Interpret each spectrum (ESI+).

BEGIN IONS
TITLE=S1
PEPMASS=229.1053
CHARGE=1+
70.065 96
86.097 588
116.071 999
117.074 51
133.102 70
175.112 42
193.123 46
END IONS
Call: Small ions: 86.097 C5H12N+, 70.065 C4H8N+. Commonly read as 86.097 (leucine or isoleucine immonium), though other structures fit. No formula scored well. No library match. tR 66 s.

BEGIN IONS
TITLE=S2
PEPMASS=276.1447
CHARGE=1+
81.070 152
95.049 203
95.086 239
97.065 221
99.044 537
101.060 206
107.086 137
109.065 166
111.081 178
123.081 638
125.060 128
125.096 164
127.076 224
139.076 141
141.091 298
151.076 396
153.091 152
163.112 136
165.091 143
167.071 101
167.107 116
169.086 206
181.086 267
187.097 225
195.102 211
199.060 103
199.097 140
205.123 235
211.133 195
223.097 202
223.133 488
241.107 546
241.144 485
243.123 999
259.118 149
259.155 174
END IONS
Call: Tentative composition C12H22NO6+. Confidence 0.58. tR 146 s.
Annotated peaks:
  m/z 81.070 C6H9+
  m/z 95.049 C6H7O+
  m/z 95.086 C7H11+
  m/z 97.065 C6H9O+
  m/z 99.044 C5H7O2+
  m/z 101.060 C5H9O2+
  m/z 107.086 C8H11+
  m/z 109.065 C7H9O+
  m/z 111.081 C7H11O+
  m/z 123.081 C8H11O+
  m/z 125.060 C7H9O2+
  m/z 125.096 C8H13O+
  m/z 127.076 C7H11O2+
  m/z 139.076 C8H11O2+
  m/z 141.091 C8H13O2+
  m/z 151.076 C9H11O2+
  m/z 153.091 C9H13O2+
  m/z 163.112 C11H15O+
  m/z 165.091 C10H13O2+
  m/z 167.071 C9H11O3+
  m/z 167.107 C10H15O2+
  m/z 169.086 C9H13O3+
  m/z 181.086 C10H13O3+ (loss of C2H9NO3)
  m/z 187.097 C9H15O4+ (loss of C3H7NO2)
  m/z 195.102 C11H15O3+ (loss of CH7NO3)
  m/z 199.060 C9H11O5+ (loss of C3H11NO)
  m/z 199.097 C10H15O4+ (loss of C2H7NO2)
  m/z 223.097 C12H15O4+ (loss of 2 H2O + NH3)
  m/z 241.107 C12H17O5+ (loss of H2O + NH3)
  m/z 259.118 C12H19O6+ (loss of NH3)

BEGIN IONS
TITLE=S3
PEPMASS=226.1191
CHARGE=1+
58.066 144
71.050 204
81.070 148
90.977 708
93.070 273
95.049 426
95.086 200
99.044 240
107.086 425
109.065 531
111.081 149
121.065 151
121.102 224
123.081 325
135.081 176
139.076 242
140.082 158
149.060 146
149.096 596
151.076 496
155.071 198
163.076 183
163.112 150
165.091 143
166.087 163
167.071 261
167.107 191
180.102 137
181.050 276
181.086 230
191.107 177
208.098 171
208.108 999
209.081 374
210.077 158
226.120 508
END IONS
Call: Ion C10H16N3O3+, likely [M+H]+ of C10H15N3O3; structure open. This scan alone may not settle the call. Confidence 0.88. tR 78 s.
Annotated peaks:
  m/z 58.066 C3H8N+
  m/z 71.050 C4H7O+
  m/z 81.070 C6H9+
  m/z 93.070 C7H9+
  m/z 95.049 C6H7O+
  m/z 95.086 C7H11+
  m/z 99.044 C5H7O2+
  m/z 107.086 C8H11+
  m/z 109.065 C7H9O+
  m/z 111.081 C7H11O+
  m/z 121.065 C8H9O+
  m/z 121.102 C9H13+
  m/z 123.081 C8H11O+
  m/z 135.081 C9H11O+ (loss of CH5N3O2)
  m/z 139.076 C8H11O2+ (loss of C2H5N3O)
  m/z 140.082 C6H10N3O+ (loss of C4H6O2)
  m/z 149.060 C9H9O2+ (loss of CH7N3O)
  m/z 151.076 C9H11O2+ (loss of CH5N3O)
  m/z 155.071 C8H11O3+ (loss of C2H5N3)
  m/z 163.112 C9H13N3+•
  m/z 166.087 C9H12NO2+ (loss of CH4N2O)
  m/z 167.071 C9H11O3+ (loss of CH5N3)
  m/z 208.108 C10H14N3O2+ (loss of H2O)
  m/z 226.120 precursor

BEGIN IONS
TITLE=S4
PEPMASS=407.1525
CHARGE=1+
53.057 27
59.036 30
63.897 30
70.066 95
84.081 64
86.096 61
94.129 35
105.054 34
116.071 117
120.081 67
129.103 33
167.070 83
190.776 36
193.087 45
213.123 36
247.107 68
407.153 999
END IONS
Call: Small ions: 129.103 C6H13N2O+, 120.081 C8H10N+, 116.071 C5H10NO2+, 86.096 C5H12N+, 84.081 C5H10N+, 70.066 C4H8N+. Commonly read as 120.081 (phenylalanine immonium), 86.096 (leucine or isoleucine immonium), 84.081 (lysine or pipecolate immonium), though other structures fit. No formula scored well. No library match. tR 63 s.

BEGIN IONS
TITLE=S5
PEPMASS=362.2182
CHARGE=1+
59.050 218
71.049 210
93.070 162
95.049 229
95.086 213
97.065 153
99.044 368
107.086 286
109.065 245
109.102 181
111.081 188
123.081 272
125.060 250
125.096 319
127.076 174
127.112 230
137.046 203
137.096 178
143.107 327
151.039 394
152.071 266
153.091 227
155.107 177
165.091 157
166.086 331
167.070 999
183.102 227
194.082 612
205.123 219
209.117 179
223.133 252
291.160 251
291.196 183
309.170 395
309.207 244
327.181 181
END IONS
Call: Neutral losses: H2O + NH3 to 327.181. Formula candidates: C17H32NO7+ (score 0.52, explains 91%). Under C17H32NO7+: peaks explained: 327.181 C17H27O6+, 309.170 C17H25O5+, 291.160 C17H23O4+, 194.082 C10H12NO3+, 183.102 C10H15O3+, 167.070 C9H11O3+, 166.086 C9H12NO2+, 165.091 C10H13O2+, 155.107 C9H15O2+, 153.091 C9H13O2+, 152.071 C8H10NO2+, 151.039 C8H7O3+, 143.107 C8H15O2+, 137.096 C9H13O+, 127.112 C8H15O+, 127.076 C7H11O2+, 125.096 C8H13O+, 125.060 C7H9O2+, 123.081 C8H11O+, 111.081 C7H11O+, 109.102 C8H13+, 109.065 C7H9O+, 107.086 C8H11+, 99.044 C5H7O2+, 97.065 C6H9O+, 95.086 C7H11+, 95.049 C6H7O+, 93.070 C7H9+, 71.049 C4H7O+, 59.050 C3H7O+. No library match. tR 166 s.

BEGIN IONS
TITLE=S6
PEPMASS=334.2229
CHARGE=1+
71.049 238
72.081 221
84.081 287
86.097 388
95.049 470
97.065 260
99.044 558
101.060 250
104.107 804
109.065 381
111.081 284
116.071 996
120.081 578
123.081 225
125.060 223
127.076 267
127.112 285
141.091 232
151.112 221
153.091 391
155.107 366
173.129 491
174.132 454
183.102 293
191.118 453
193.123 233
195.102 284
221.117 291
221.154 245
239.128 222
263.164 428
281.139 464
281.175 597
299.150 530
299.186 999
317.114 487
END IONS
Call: Tentative composition C16H32NO6+. Confidence 0.68. tR 154 s.
Annotated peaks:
  m/z 71.049 C4H7O+
  m/z 72.081 C4H10N+
  m/z 84.081 C5H10N+
  m/z 86.097 C5H12N+
  m/z 95.049 C6H7O+
  m/z 97.065 C6H9O+
  m/z 99.044 C5H7O2+
  m/z 101.060 C5H9O2+
  m/z 104.107 C5H14NO+
  m/z 109.065 C7H9O+
  m/z 111.081 C7H11O+
  m/z 116.071 C5H10NO2+
  m/z 120.081 C8H10N+
  m/z 123.081 C8H11O+
  m/z 125.060 C7H9O2+
  m/z 127.076 C7H11O2+
  m/z 127.112 C8H15O+
  m/z 141.091 C8H13O2+
  m/z 151.112 C10H15O+
  m/z 153.091 C9H13O2+
  m/z 155.107 C9H15O2+
  m/z 183.102 C10H15O3+
  m/z 221.117 C13H17O3+
  m/z 221.154 C14H21O2+
  m/z 239.128 C13H19O4+ (loss of C3H13NO2)
  m/z 263.164 C16H23O3+ (loss of H9NO3)
  m/z 281.175 C16H25O4+ (loss of 2 H2O + NH3)
  m/z 299.186 C16H27O5+ (loss of H2O + NH3)

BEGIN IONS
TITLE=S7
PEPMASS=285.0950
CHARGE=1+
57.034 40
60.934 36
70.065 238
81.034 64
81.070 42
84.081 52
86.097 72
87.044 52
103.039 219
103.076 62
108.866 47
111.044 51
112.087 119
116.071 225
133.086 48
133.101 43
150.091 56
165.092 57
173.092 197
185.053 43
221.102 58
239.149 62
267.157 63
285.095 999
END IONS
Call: Small ions: 173.092 C7H13N2O3+, 150.091 C9H12NO+, 133.101 C10H13+, 133.086 C6H13O3+, 116.071 C5H10NO2+, 112.087 C5H10N3+, 111.044 C6H7O2+, 103.076 C5H11O2+, 103.039 C4H7O3+, 87.044 C4H7O2+, 84.081 C5H10N+, 81.070 C6H9+, 81.034 C5H5O+, 70.065 C4H8N+, 57.034 C3H5O+. Commonly read as 133.086 (polyethylene glycol unit), 84.081 (lysine or pipecolate immonium), 70.065 (proline immonium), though other structures fit. Formula candidates: C9H13N6O5+ (score 0.10, explains 72%). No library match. tR 73 s.

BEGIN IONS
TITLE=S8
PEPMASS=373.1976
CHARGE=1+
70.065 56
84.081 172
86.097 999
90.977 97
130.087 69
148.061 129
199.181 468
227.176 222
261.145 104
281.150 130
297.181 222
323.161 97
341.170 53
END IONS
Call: Small ions: 148.061 C5H10NO4+, 130.087 C6H12NO2+, 86.097 C5H12N+, 84.081 C5H10N+, 70.065 C4H8N+. Commonly read as 86.097 (leucine or isoleucine immonium), 84.081 (lysine or pipecolate immonium), though other structures fit. Formula candidates: C17H29N2O7+ (score 0.41, explains 81%). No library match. tR 96 s.

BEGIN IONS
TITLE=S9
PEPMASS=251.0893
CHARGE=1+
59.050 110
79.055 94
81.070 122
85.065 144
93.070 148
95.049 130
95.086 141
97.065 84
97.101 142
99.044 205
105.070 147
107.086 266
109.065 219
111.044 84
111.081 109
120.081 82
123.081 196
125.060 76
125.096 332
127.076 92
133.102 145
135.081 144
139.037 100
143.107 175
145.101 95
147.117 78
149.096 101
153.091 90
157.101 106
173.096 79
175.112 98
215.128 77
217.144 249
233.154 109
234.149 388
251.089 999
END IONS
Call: Small ions: 153.091 C9H13O2+, 149.096 C10H13O+, 143.107 C8H15O2+, 135.081 C9H11O+, 127.076 C7H11O2+, 125.096 C8H13O+, 125.060 C7H9O2+, 123.081 C8H11O+, 120.081 C8H10N+, 111.081 C7H11O+, 111.044 C6H7O2+, 109.065 C7H9O+, 107.086 C8H11+, 105.070 C8H9+, 99.044 C5H7O2+, 97.101 C7H13+, 97.065 C6H9O+, 95.086 C7H11+, 95.049 C6H7O+, 93.070 C7H9+, 85.065 C5H9O+, 81.070 C6H9+, 79.055 C6H7+, 59.050 C3H7O+. Commonly read as 120.081 (phenylalanine immonium), though other structures fit. No formula scored well. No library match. tR 161 s.

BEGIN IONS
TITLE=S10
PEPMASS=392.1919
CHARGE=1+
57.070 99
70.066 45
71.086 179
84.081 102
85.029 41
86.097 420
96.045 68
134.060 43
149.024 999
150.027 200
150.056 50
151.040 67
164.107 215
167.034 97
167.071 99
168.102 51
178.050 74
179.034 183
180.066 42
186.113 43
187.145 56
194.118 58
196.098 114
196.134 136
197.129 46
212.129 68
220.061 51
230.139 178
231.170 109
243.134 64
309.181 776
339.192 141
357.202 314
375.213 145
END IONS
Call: Tentative composition C17H30NO9+. The call may need more than this one scan. Confidence 0.61. tR 45 s.
Annotated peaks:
  m/z 57.070 C4H9+
  m/z 71.086 C5H11+
  m/z 85.029 C4H5O2+
  m/z 149.024 C8H5O3+
  m/z 150.056 C8H8NO2+
  m/z 151.040 C8H7O3+
  m/z 164.107 C10H14NO+
  m/z 167.034 C8H7O4+
  m/z 167.071 C9H11O3+
  m/z 168.102 C9H14NO2+
  m/z 178.050 C9H8NO3+
  m/z 179.034 C9H7O4+
  m/z 180.066 C9H10NO3+
  m/z 186.113 C9H16NO3+
  m/z 194.118 C11H16NO2+
  m/z 196.098 C10H14NO3+
  m/z 196.134 C11H18NO2+
  m/z 212.129 C11H18NO3+
  m/z 230.139 C11H20NO4+

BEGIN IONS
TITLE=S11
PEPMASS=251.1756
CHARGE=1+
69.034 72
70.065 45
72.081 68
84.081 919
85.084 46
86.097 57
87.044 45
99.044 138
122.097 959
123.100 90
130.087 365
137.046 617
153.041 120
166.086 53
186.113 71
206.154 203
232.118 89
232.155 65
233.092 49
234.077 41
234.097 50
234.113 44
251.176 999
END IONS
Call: Neutral losses: CH3NO to 206.154. Small ions: 130.087 C6H12NO2+, 122.097 C8H12N+, 99.044 C5H7O2+, 86.097 C5H12N+, 84.081 C5H10N+, 72.081 C4H10N+, 69.034 C4H5O+. Commonly read as 84.081 (lysine or pipecolate immonium), though other structures fit. No formula scored well. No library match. tR 25 s.

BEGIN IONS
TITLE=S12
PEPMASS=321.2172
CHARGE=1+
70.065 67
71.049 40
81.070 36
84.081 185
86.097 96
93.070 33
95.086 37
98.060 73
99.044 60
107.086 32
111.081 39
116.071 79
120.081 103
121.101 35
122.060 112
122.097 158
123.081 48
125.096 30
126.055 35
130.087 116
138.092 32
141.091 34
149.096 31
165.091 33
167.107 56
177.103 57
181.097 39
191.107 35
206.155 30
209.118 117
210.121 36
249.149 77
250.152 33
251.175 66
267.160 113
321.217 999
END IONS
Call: Tentative composition C18H29N2O3+. This scan alone may not settle the call. Confidence 0.68. tR 145 s.
Annotated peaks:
  m/z 70.065 C4H8N+
  m/z 71.049 C4H7O+
  m/z 81.070 C6H9+
  m/z 84.081 C5H10N+
  m/z 86.097 C5H12N+
  m/z 93.070 C7H9+
  m/z 95.086 C7H11+
  m/z 98.060 C5H8NO+
  m/z 99.044 C5H7O2+
  m/z 107.086 C8H11+
  m/z 111.081 C7H11O+
  m/z 116.071 C5H10NO2+
  m/z 120.081 C8H10N+
  m/z 121.101 C9H13+
  m/z 122.060 C7H8NO+
  m/z 122.097 C8H12N+
  m/z 123.081 C8H11O+
  m/z 125.096 C8H13O+
  m/z 126.055 C6H8NO2+
  m/z 130.087 C6H12NO2+
  m/z 138.092 C8H12NO+
  m/z 141.091 C8H13O2+
  m/z 149.096 C10H13O+
  m/z 165.091 C10H13O2+
  m/z 167.107 C10H15O2+
  m/z 177.103 C10H13N2O+
  m/z 181.097 C9H13N2O2+
  m/z 191.107 C12H15O2+
  m/z 206.155 C13H20NO+
  m/z 209.118 C12H17O3+
  m/z 249.149 C15H21O3+ (loss of C3H8N2)
  m/z 251.175 C14H23N2O2+ (loss of C4H6O)
  m/z 321.217 precursor

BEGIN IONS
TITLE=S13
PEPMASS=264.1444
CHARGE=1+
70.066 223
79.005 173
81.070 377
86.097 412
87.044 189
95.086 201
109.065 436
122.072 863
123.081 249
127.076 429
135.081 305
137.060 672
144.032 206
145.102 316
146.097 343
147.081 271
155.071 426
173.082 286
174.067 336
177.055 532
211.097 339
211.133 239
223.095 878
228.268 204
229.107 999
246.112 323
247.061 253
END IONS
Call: Tentative composition C11H22NO6+. Another ion of the same compound would help confirm this. Confidence 0.67. tR 112 s.
Annotated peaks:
  m/z 81.070 C6H9+
  m/z 87.044 C4H7O2+
  m/z 95.086 C7H11+
  m/z 109.065 C7H9O+
  m/z 122.072 C8H10O+•
  m/z 123.081 C8H11O+
  m/z 127.076 C7H11O2+
  m/z 135.081 C9H11O+
  m/z 137.060 C8H9O2+
  m/z 147.081 C10H11O+
  m/z 155.071 C8H11O3+
  m/z 173.082 C8H13O4+ (loss of C3H9NO2)
  m/z 174.067 C11H10O2+•
  m/z 211.097 C11H15O4+ (loss of 2 H2O + NH3)
  m/z 229.107 C11H17O5+ (loss of H2O + NH3)

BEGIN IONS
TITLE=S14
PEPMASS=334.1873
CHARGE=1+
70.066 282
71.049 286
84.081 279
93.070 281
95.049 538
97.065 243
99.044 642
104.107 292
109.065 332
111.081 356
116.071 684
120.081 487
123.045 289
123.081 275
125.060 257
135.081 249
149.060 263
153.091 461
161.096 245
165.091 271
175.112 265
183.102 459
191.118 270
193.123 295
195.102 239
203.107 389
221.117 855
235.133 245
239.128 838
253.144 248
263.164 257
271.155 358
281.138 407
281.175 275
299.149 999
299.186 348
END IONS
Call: Neutral losses: H2O + NH3 to 299.149. Small ions: 153.091 C9H13O2+, 135.081 C9H11O+, 125.060 C7H9O2+, 123.081 C8H11O+, 123.045 C7H7O2+, 120.081 C8H10N+, 116.071 C5H10NO2+, 111.081 C7H11O+, 109.065 C7H9O+, 104.107 C5H14NO+, 99.044 C5H7O2+, 97.065 C6H9O+, 95.049 C6H7O+, 93.070 C7H9+, 84.081 C5H10N+, 71.049 C4H7O+, 70.066 C4H8N+. Commonly read as 120.081 (phenylalanine immonium), 104.107 (choline), 84.081 (lysine or pipecolate immonium), though other structures fit. Formula candidates: C15H28NO7+ (score 0.38, explains 96%). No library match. tR 155 s.

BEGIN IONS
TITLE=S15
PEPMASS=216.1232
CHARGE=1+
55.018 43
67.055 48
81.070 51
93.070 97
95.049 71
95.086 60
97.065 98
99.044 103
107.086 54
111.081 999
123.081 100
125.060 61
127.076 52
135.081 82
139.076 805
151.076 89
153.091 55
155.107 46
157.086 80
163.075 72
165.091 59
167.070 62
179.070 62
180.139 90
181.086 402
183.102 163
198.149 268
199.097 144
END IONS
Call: Composition C10H18NO4+; not identified further. This scan alone may not settle the call. Confidence 0.98. tR 140 s.
Annotated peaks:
  m/z 55.018 C3H3O+
  m/z 67.055 C5H7+
  m/z 81.070 C6H9+
  m/z 93.070 C7H9+
  m/z 95.049 C6H7O+
  m/z 95.086 C7H11+
  m/z 97.065 C6H9O+
  m/z 99.044 C5H7O2+
  m/z 107.086 C8H11+
  m/z 111.081 C7H11O+
  m/z 123.081 C8H11O+ (loss of C2H7NO3)
  m/z 125.060 C7H9O2+ (loss of C3H9NO2)
  m/z 127.076 C7H11O2+ (loss of C3H7NO2)
  m/z 135.081 C9H11O+ (loss of CH7NO3)
  m/z 139.076 C8H11O2+ (loss of C2H7NO2)
  m/z 151.076 C9H11O2+ (loss of CH7NO2)
  m/z 153.091 C9H13O2+ (loss of CH5NO2)
  m/z 155.107 C9H15O2+ (loss of CH3NO2)
  m/z 157.086 C8H13O3+ (loss of C2H5NO)
  m/z 163.075 C10H11O2+ (loss of 2 H2O + NH3)
  m/z 167.070 C9H11O3+ (loss of CH7NO)
  m/z 181.086 C10H13O3+ (loss of H2O + NH3)
  m/z 199.097 C10H15O4+ (loss of NH3)

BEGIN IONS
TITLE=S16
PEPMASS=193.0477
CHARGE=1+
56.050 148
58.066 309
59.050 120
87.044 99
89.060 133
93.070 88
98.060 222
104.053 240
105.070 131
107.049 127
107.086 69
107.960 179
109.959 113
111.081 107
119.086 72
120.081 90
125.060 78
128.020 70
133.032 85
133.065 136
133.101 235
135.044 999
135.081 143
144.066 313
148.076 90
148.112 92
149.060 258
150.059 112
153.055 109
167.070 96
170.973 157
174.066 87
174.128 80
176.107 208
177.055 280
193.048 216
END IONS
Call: Tentative composition C8H10NaO4+. Another ion of the same compound would help confirm this. tR 70 s.

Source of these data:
Species: Homo sapiens
Mass spectrometer: Q Exactive
Study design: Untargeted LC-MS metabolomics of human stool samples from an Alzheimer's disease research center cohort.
Material: stool
Dataset: U19 Stanford ADRC Samples
